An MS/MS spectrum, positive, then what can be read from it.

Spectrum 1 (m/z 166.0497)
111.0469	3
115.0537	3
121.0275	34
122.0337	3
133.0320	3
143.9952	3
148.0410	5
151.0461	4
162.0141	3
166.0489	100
Composition C8H8NO3+; not identified further. A better scan would help confirm this. Observed at 328 s.
Peak formulas, by exact mass: 121.0275: C7H5O2+ loss of CH3NO; 166.0489: precursor

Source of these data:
Species: Citrus sinensis
Acquired on: maXis 4G
Preparation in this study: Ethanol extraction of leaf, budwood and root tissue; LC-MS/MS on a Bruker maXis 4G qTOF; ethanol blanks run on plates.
Run details: strain: Valencia scion; extract: ethanol; health: Sick; material: Roots; disease rating: 5; genotype: rootstock Swingle; setting: orchard grove
Project: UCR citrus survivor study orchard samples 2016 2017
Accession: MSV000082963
